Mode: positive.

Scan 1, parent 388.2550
205.091 100
89.060 54 C4H9O2+
133.086 50 C6H13O3+
183.078 19 C13H11O+
177.112 15 C8H17O4+
161.065 10
371.228 6 C16H35O9+ (loss of NH3)
103.039 6 C4H7O3+
Annotation: The ion is C16H38NO9+. Likely class: Organooxygen compounds. Estimated probability 0.99. Eluted at 3.4 min.

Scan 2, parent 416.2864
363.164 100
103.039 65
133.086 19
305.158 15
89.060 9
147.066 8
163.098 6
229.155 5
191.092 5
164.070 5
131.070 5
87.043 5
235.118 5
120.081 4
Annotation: Best ion formula, uncertain: C18H42NO9+. A better scan would help confirm this. Some main peaks are unassigned, so the spectrum may be mixed. Eluted at 3.5 min.

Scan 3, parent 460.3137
133.086 100 C6H13O3+
89.060 45 C4H9O2+
177.113 32 C8H17O4+
415.254 21 C18H39O10+ (loss of C2H7N)
195.063 18
193.065 18
460.312 16 C20H46NO10+ (precursor)
439.209 11
136.076 11
134.092 9
416.256 8
175.055 8
156.077 8
180.101 7 C10H14NO2+
263.110 6
182.082 6 C9H12NO3+
138.093 6
247.112 6
227.112 5 C8H19O7+
265.118 5
221.085 5
277.095 5
194.082 5 C10H12NO3+
217.084 5 C13H13O3+
327.201 5 C14H31O8+
86.096 4
187.145 4
Annotation: C20H46NO10+; most likely C20H42O10 as [M+NH4]+. No structure assigned. A better scan would help confirm this. Estimated probability 0.77. Eluted at 3.6 min.
Chance of each structure for C20H42O10 [M+NH4]+: PEG-10EO, CCOCCOCCOCCOCCOCCOCCOCCOCCOCCO: 0.39 | other: 0.61

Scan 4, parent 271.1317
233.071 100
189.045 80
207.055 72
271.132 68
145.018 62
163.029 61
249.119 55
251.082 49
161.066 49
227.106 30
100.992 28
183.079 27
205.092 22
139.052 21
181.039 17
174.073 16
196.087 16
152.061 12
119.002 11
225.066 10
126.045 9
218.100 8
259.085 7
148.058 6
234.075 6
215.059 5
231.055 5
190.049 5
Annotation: Reads as calcium adduct ion (CaC9H24N2O3Na+). Estimated probability 0.55. Eluted at 3.8 min.

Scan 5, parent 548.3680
133.087 100 C6H13O3+
177.113 49 C8H17O4+
89.060 48 C4H9O2+
548.367 38 C24H54NO12+ (precursor)
503.309 32 C22H47O12+ (loss of C2H7N)
221.140 12
527.271 9
504.315 9
193.067 8 C14H9O+
312.160 8
271.131 8 C17H19O3+
265.169 7
433.180 6
134.090 5
87.044 5 C4H7O2+
175.098 5 C8H15O4+
181.064 5 C13H9O+
86.097 5
199.073 4 C13H11O2+
459.283 4 C20H43O11+ (loss of C4H11NO)
Annotation: C24H54NO12+; most likely C24H50O12 as [M+NH4]+. No structure assigned. Estimated probability 0.76. Eluted at 3.8 min.
Chance of each structure for C24H50O12 [M+NH4]+: CCOCCOCCOCCOCCOCCOCCOCCOCCOCCOCCOCCO (in silico): 0.17 | other: 0.83

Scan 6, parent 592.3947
133.087 100 C6H13O3+
177.114 57
89.060 51 C4H9O2+
592.394 49 C26H58NO13+ (precursor)
547.335 35 C24H51O13+ (loss of C2H7N)
221.140 14
329.147 11
548.338 9
180.103 8 C10H14NO2+
293.146 8
87.045 8 C4H7O2+
175.097 8 C8H15O4+
164.071 7 C9H10NO2+
182.082 7 C9H12NO3+
571.299 7
265.164 7 C12H25O6+
303.171 5 C22H23O+
131.071 5 C6H11O3+
193.067 5
134.088 5
131.086 4 C10H11+
345.112 4
219.123 4 C10H19O5+
Annotation: Best ion formula, uncertain: C26H58NO13+. Estimated probability 0.77. Eluted at 3.9 min.

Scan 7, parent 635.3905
133.087 100 C6H13O3+
89.061 68 C4H9O2+
177.114 34 C8H17O4+
131.071 8 C6H11O3+
87.045 7 C4H7O2+
134.090 7
221.140 5 C10H21O5+
175.098 4
Annotation: Likely HO-PEG14-OH, OCCOCCOCCOCCOCCOCCOCCOCCOCCOCCOCCOCCOCCOCCO (C28H58O15, [M+H]+). Estimated probability 0.81. Eluted at 4.1 min.
Chance of each structure for C28H58O15 [M+H]+: HO-PEG14-OH, OCCOCCOCCOCCOCCOCCOCCOCCOCCOCCOCCOCCOCCOCCO: 0.81 | other: 0.19

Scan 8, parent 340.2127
89.060 100
133.087 60
73.029 41 C3H5O2+
102.068 24
124.078 21
138.094 16
122.061 15 C7H8NO+
177.113 14
289.153 12
152.074 11
112.078 11
84.081 11 C5H10N+
216.103 11
110.072 10
87.046 10 C4H7O2+
80.054 10
136.075 10 C8H10NO+
150.057 9 C8H8NO2+
178.087 9 C10H12NO2+
95.087 9 C7H11+
180.107 8
164.071 8 C9H10NO2+
107.051 8 C7H7O+
160.076 8 C10H10NO+
222.151 8 C13H20NO2+
244.129 7
204.139 7 C13H18NO+
261.135 7
107.069 7 C4H11O3+
156.106 7
86.097 7 C5H12N+
320.162 7
143.085 7 C11H11+
174.088 7
272.136 6
217.096 6
Annotation: Best ion formula, uncertain: C18H30NO5+. Estimated probability 0.52. Eluted at 4.1 min.

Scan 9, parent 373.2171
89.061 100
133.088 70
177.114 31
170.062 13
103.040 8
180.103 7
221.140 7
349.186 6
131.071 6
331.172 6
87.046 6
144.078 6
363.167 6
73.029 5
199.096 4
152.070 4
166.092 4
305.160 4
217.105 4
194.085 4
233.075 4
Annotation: Reads as magnesium adduct ion (MgC17H35NO4S+). Estimated probability 0.54. Eluted at 4.2 min.

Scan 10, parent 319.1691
148.077 100 C9H10NO+
166.088 68
194.084 55
134.061 19 C8H8NO+
176.072 17 C10H10NO2+
149.082 12
135.069 8
106.066 8 C7H8N+
167.091 6
124.077 5 C7H10NO+
259.147 4
195.086 4
136.077 4 C8H10NO+
132.082 4 C9H10N+
Annotation: C17H23N2O4+; most likely C17H22N2O4 as [M+H]+. No structure assigned. Estimated probability 0.88. Eluted at 4.4 min.

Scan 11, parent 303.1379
180.104 100 C7H18NO2S+
257.132 77 C12H21N2O2S+ (loss of CH2O2)
148.077 57
124.077 42 C7H10NO+
243.116 41 C11H19N2O2S+ (loss of C2H4O2)
215.083 30 C9H15N2O2S+ (loss of C4H8O2)
285.128 28 C13H21N2O3S+ (loss of H2O)
229.137 24 C11H21N2OS+ (loss of C2H2O3)
228.093 22
138.094 19
213.106 18 C10H17N2OS+ (loss of C3H6O3)
241.100 18 C11H17N2O2S+ (loss of C2H6O2)
301.161 16
227.121 16 C11H19N2OS+ (loss of C2H4O3)
255.117 15 C12H19N2O2S+ (loss of CH4O2)
212.104 15
149.084 14
181.107 14
136.077 13
240.097 12
226.078 12
214.122 11
258.136 11
215.123 11 C10H19N2OS+ (loss of C3H4O3)
229.100 11 C10H17N2O2S+ (loss of C3H6O2)
135.069 10
120.083 10 C5H14NS+
121.091 10
106.067 9
200.104 9
244.231 9
244.116 8
198.086 7
242.107 7
170.100 7 C9H16NS+
273.163 7
Annotation: Best ion formula, uncertain: C13H23N2O4S+. Estimated probability 0.52. Eluted at 4.5 min.

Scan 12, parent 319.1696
150.093 100
108.082 79 C7H10N+
136.077 71 C8H10NO+
168.104 66
178.089 40
126.093 27 C7H12NO+
196.099 22
83.087 13 C6H11+
233.168 8
148.078 8
275.179 7
166.089 6
151.097 5
261.163 5
134.098 5 C9H12N+
194.084 4
Annotation: Best ion formula, uncertain: C17H23N2O4+. Estimated probability 0.72. Eluted at 4.5 min.

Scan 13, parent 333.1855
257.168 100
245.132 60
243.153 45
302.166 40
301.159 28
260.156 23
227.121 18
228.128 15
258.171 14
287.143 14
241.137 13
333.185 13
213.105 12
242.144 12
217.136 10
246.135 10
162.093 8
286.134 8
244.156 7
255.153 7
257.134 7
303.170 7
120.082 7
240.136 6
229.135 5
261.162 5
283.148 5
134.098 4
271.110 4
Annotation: Reads as calcium adduct ion (CaC17H29N2O2+). Estimated probability 0.59. Eluted at 4.8 min.

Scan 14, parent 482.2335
359.164 100
358.156 41
331.169 29
360.167 19
299.142 13
330.160 11 C21H20N3O+
271.147 10
332.171 5
152.072 5 C8H10NO2+
251.068 4
160.999 4
Annotation: C26H32N3O6+; most likely C26H31N3O6 as [M+H]+. No structure assigned. Likely class: Tetrapyrroles and derivatives. Estimated probability 0.78. Eluted at 5.0 min.

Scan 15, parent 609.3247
180.101 100 C10H14NO2+
303.168 50
181.104 12
304.171 9
124.075 6 C7H10NO+
182.080 5
Annotation: C33H45N4O7+; most likely C33H44N4O7 as [M+H]+. No structure assigned. Likely class: Tetrapyrroles and derivatives. Estimated probability 0.87. Eluted at 5.0 min.
Chance of each structure for C33H44N4O7 [M+H]+: CCC1=C(C)C(Cc2[nH]c(Cc3[nH]c(CC4NC(=O)C(C)=C4CCO)c(C)c3CCC(=O)O)c(CCC(=O)O)c2C)NC1=O: 0.30 | CC=C1C(=O)NC(Cc2[nH]c(Cc3[nH]c(=CC4NC(=O)C(C)C4CC)c(=CO)c3CCC(=O)O)c(CCC(=O)O)c2C)C1C: 0.04 | CCC1C(=O)NC(Cc2[nH]c(Cc3[nH]c(C=C4NC(=O)C(C)C4CC)c(C)c3CCC(=O)O)c(CCC(=O)O)c2C)C1=CO: 0.04 | other: 0.62

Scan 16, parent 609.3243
180.101 100 C10H14NO2+
303.169 20
181.104 11
484.241 7 C26H34N3O6+
182.080 4 C9H12NO3+
Annotation: C33H45N4O7+; most likely C33H44N4O7 as [M+H]+. No structure assigned. Estimated probability 0.87. Eluted at 5.1 min.
Chance of each structure for C33H44N4O7 [M+H]+: CCC1=C(C)C(Cc2[nH]c(Cc3[nH]c(CC4NC(=O)C(C)=C4CCO)c(C)c3CCC(=O)O)c(CCC(=O)O)c2C)NC1=O: 0.30 | CC=C1C(=O)NC(Cc2[nH]c(Cc3[nH]c(=CC4NC(=O)C(C)C4CC)c(=CO)c3CCC(=O)O)c(CCC(=O)O)c2C)C1C: 0.04 | CCC1C(=O)NC(Cc2[nH]c(Cc3[nH]c(C=C4NC(=O)C(C)C4CC)c(C)c3CCC(=O)O)c(CCC(=O)O)c2C)C1=CO: 0.04 | other: 0.62

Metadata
Organism or sample type: Homo sapiens
Acquired on: maXis
Study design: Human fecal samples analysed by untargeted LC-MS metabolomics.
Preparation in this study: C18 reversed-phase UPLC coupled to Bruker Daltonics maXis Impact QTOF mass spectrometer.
Material: feces
Method: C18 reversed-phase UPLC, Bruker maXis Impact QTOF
Project: ONR - Human- QTOF
Tags: human, fecal
Accession: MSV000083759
